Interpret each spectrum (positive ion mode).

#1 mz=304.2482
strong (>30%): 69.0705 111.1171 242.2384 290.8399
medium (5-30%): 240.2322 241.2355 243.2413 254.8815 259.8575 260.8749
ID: [M+NH4]+ of C16H30O4; best candidate, uncertain: 2,2,4-Trimethyl-1,3-pentadienol diisobutyrate, CC(C)C(=O)OCC(C)(C)C(OC(=O)C(C)C)C(C)C. Retention 38.7 min.

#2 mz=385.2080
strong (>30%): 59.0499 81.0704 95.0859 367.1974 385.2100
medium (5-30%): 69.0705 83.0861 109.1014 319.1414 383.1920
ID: Neutral losses: H2O to 367.1974. Formula candidates: C17H29N4O6+ (score 0.58, explains 93%). If right, neutral C17H28N4O6, [M+H]+. If C17H29N4O6+: main product ions: 367.1974 C17H27N4O5+, 319.1414 C15H19N4O4+, 109.1014 C8H13+, 95.0859 C7H11+, 83.0861 C6H11+, 81.0704 C6H9+, 69.0705 C5H9+, 59.0499 C3H7O+. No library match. Retention 38.7 min.

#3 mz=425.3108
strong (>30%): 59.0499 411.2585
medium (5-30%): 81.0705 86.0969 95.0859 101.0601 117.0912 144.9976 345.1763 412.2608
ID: Likely PPG (7), CC(O)COC(C)COC(C)COC(C)COC(C)COC(C)COC(C)CO or a close isomer (C21H44O8, [M+H]+). Likely class: Organooxygen compounds. Confidence 0.83. Retention 38.7 min.
Structure candidates for C21H44O8 [M+H]+, most likely first: PPG (7), CC(O)COC(C)COC(C)COC(C)COC(C)COC(C)COC(C)CO 32%; CC(O)COCC(C)OCC(C)OCC(C)OCC(C)OCC(C)OCC(C)O 6%; other 62%
Annotated peaks: m/z 59.0499 C3H7O+; m/z 81.0705 C6H9+; m/z 95.0859 C7H11+; m/z 101.0601 C5H9O2+; m/z 117.0912 C6H13O2+; m/z 144.9976 CH5O8+

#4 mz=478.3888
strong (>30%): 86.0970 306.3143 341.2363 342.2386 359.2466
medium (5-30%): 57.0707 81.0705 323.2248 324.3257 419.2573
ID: Best ion formula, uncertain: C29H52NO4+. Retention 38.7 min.

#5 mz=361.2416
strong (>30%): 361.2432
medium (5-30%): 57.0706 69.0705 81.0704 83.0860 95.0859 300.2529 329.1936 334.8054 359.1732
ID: Small ions: 95.0859 C7H11+, 83.0860 C6H11+, 81.0704 C6H9+, 69.0705 C5H9+, 57.0706 C4H9+. No confident formula. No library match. Retention 38.8 min.

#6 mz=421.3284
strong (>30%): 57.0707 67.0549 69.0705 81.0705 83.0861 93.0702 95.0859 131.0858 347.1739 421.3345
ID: Small ions: 131.0858 C10H11+, 95.0859 C7H11+, 93.0702 C7H9+, 83.0861 C6H11+, 81.0705 C6H9+, 69.0705 C5H9+, 67.0549 C5H7+, 57.0707 C4H9+. No confident formula. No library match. Retention 38.8 min.

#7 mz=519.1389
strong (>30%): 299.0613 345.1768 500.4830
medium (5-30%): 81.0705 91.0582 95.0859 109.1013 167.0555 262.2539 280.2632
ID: Reads as metal adduct ion. Confidence 0.80. Retention 38.8 min.

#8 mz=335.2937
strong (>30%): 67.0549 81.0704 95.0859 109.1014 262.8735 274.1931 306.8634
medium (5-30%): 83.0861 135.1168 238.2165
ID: The ion is C22H39O2+. This scan alone may not settle the call. Confidence 0.94. Retention 38.8 min.
Annotated peaks: m/z 67.0549 C5H7+; m/z 81.0704 C6H9+; m/z 83.0861 C6H11+; m/z 95.0859 C7H11+; m/z 109.1014 C8H13+; m/z 135.1168 C10H15+

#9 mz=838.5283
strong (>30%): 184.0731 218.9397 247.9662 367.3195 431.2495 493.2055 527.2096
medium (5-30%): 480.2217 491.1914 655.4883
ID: No confident formula. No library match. Retention 38.8 min.

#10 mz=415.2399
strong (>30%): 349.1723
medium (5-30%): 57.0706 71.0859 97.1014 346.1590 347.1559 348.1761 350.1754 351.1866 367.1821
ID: Small ions: 97.1014 C7H13+, 71.0859 C5H11+, 57.0706 C4H9+. No confident formula. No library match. Retention 38.9 min.

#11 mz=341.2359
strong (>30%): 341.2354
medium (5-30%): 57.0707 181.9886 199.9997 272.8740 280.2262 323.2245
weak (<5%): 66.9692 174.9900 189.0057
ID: Small ions: 57.0707 C4H9+. No confident formula. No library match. Retention 38.9 min.

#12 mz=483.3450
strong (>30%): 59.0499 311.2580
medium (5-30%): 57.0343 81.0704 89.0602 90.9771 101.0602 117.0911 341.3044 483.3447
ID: Best ion formula, uncertain: C29H48NaO4+. This spectrum alone may not be enough to confirm it. Confidence 0.56. Retention 38.9 min.
Annotated peaks: m/z 57.0343 C3H5O+; m/z 59.0499 C3H7O+; m/z 81.0704 C6H9+; m/z 101.0602 C5H9O2+; m/z 117.0911 C6H13O2+; m/z 311.2580 C19H35O3+; m/z 483.3447 C29H48NaO4+ (precursor)

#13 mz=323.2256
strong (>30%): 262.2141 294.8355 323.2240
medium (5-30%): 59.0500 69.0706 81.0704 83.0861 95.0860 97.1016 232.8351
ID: Small ions: 97.1016 C7H13+, 95.0860 C7H11+, 83.0861 C6H11+, 81.0704 C6H9+, 69.0706 C5H9+, 59.0500 C3H7O+. No confident formula. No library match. Retention 38.9 min.

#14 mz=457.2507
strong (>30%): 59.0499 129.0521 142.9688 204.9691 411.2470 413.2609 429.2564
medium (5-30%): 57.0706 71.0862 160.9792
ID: Neutral losses: CO to 429.2564, CO2 to 413.2609, CH2O2 to 411.2470. Small ions: 71.0862 C5H11+, 59.0499 C3H7O+, 57.0706 C4H9+. No confident formula. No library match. Retention 38.9 min.

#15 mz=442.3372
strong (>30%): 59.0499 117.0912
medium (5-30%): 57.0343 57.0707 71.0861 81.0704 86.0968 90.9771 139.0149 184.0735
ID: Likely PPG (7), CC(O)COC(C)COC(C)COC(C)COC(C)COC(C)COC(C)CO or a close isomer (C21H44O8, [M+NH4]+). Likely class: Organooxygen compounds. Confidence 0.89. Retention 38.9 min.
Structure candidates for C21H44O8 [M+NH4]+, most likely first: PPG (7), CC(O)COC(C)COC(C)COC(C)COC(C)COC(C)COC(C)CO 32%; CC(O)COCC(C)OCC(C)OCC(C)OCC(C)OCC(C)OCC(C)O 6%; other 62%
Annotated peaks: m/z 57.0343 C3H5O+; m/z 57.0707 C4H9+; m/z 59.0499 C3H7O+; m/z 71.0861 C5H11+; m/z 81.0704 C6H9+; m/z 117.0912 C6H13O2+; m/z 184.0735 C9H12O4+•

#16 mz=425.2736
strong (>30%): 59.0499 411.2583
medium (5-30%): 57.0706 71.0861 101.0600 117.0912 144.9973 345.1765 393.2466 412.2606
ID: Small ions: 117.0912 C6H13O2+, 101.0600 C5H9O2+, 71.0861 C5H11+, 59.0499 C3H7O+, 57.0706 C4H9+. No confident formula. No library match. Retention 39.0 min.

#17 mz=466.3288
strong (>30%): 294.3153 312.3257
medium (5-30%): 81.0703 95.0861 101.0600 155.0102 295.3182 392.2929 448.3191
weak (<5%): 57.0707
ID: Ion C23H49NO6P+, likely [M+H]+ of C23H48NO6P; structure open. Likely class: Glycerophospholipids. Confidence 0.94. Retention 39.0 min.
Annotated peaks: m/z 57.0707 C4H9+; m/z 81.0703 C6H9+; m/z 95.0861 C7H11+; m/z 101.0600 C5H9O2+; m/z 155.0102 C3H8O5P+; m/z 294.3153 C20H40N+; m/z 312.3257 C20H42NO+; m/z 392.2929 C20H43NO4P+ (loss of C3H6O2); m/z 448.3191 C23H47NO5P+ (loss of H2O)

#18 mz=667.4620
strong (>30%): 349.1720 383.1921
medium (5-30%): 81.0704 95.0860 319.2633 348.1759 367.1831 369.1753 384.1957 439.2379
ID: Small ions: 95.0860 C7H11+, 81.0704 C6H9+. No confident formula. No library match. Retention 39.0 min.

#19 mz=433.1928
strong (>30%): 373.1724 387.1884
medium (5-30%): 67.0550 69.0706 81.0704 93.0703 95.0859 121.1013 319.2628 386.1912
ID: Neutral losses: CH2O2 to 387.1884, C2H4O2 to 373.1724. Small ions: 121.1013 C9H13+, 95.0859 C7H11+, 93.0703 C7H9+, 81.0704 C6H9+, 69.0706 C5H9+, 67.0550 C5H7+. No confident formula. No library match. Retention 39.0 min.

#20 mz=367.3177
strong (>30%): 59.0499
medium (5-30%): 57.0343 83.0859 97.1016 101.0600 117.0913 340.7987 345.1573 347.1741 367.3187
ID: Small ions: 117.0913 C6H13O2+, 101.0600 C5H9O2+, 97.1016 C7H13+, 83.0859 C6H11+, 59.0499 C3H7O+, 57.0343 C3H5O+. No confident formula. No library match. Retention 39.0 min.

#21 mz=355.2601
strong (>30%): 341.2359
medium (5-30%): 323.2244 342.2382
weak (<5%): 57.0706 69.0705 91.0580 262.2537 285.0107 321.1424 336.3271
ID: Best ion formula, uncertain: C22H36NaO2+. Another ion of the same compound would help confirm this. Much of the strong signal is not assigned to this ion. Retention 39.0 min.

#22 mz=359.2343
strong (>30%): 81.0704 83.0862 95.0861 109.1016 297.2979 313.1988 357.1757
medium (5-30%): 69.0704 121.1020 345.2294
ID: Ion C21H36KO2+, likely [M+K]+ of C21H36O2; structure open. Another ion of the same compound would help confirm this. Confidence 0.81. Retention 39.0 min.
Annotated peaks: m/z 69.0704 C5H9+; m/z 81.0704 C6H9+; m/z 83.0862 C6H11+; m/z 95.0861 C7H11+; m/z 109.1016 C8H13+; m/z 121.1020 C9H13+

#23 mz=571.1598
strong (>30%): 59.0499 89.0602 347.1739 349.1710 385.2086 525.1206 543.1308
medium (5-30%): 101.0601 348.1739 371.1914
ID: Neutral losses: C2H4 to 543.1308, C2H6O to 525.1206. Small ions: 101.0601 C5H9O2+, 89.0602 C4H9O2+, 59.0499 C3H7O+. No confident formula. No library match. Retention 39.0 min.

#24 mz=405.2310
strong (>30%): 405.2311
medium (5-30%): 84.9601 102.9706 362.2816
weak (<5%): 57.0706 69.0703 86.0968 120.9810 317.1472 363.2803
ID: Small ions: 86.0968 C5H12N+, 69.0703 C5H9+, 57.0706 C4H9+. No confident formula. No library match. Retention 39.0 min.

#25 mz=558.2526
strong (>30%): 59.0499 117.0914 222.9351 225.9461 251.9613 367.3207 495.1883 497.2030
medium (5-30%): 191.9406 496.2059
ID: Small ions: 117.0914 C6H13O2+, 59.0499 C3H7O+. No confident formula. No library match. Retention 39.0 min.

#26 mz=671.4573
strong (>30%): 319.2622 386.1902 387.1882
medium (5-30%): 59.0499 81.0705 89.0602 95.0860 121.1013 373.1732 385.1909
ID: Small ions: 121.1013 C9H13+, 95.0860 C7H11+, 89.0602 C4H9O2+, 81.0705 C6H9+, 59.0499 C3H7O+. No confident formula. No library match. Retention 39.0 min.

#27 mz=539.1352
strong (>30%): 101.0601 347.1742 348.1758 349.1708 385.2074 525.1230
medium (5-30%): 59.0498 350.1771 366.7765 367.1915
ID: Small ions: 101.0601 C5H9O2+, 59.0498 C3H7O+. No confident formula. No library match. Retention 39.0 min.

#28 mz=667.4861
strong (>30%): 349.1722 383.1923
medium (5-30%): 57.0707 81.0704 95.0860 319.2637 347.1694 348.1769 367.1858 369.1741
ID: Small ions: 95.0860 C7H11+, 81.0704 C6H9+, 57.0707 C4H9+. No confident formula. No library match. Retention 39.1 min.

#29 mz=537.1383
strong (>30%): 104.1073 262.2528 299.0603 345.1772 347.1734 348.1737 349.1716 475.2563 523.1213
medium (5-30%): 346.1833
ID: Small ions: 104.1073 C5H14NO+. No confident formula. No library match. Retention 39.1 min.

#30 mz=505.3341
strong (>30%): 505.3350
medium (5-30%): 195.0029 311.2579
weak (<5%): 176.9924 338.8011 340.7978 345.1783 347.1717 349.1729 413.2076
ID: The ion is C24H50NaO9+. Another ion of the same compound would help confirm this. Retention 39.1 min.

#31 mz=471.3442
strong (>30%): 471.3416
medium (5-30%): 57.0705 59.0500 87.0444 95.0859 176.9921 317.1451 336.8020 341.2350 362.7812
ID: Small ions: 95.0859 C7H11+, 87.0444 C4H7O2+, 59.0500 C3H7O+, 57.0705 C4H9+. No confident formula. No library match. Retention 39.1 min.

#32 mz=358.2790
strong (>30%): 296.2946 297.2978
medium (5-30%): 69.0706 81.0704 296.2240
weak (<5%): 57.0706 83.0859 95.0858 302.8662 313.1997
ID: Small ions: 81.0704 C6H9+, 69.0706 C5H9+. No confident formula. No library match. Retention 39.1 min.

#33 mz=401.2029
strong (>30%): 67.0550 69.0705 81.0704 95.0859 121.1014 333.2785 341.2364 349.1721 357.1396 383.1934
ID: Neutral losses: H2O to 383.1934. Small ions: 121.1014 C9H13+, 95.0859 C7H11+, 81.0704 C6H9+, 69.0705 C5H9+, 67.0550 C5H7+. No confident formula. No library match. Retention 39.1 min.

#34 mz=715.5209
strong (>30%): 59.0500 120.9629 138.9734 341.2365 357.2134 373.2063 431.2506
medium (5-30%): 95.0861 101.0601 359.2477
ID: Small ions: 101.0601 C5H9O2+, 95.0861 C7H11+. No confident formula. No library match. Retention 39.1 min.

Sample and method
Organism or sample type: Bathymodiolus azoricus
Instrument: Q Exactive
Preparation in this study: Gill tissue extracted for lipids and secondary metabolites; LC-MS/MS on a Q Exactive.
Material: gill tissue
Study: Bathymodiolus comp
Tags: metabolomics
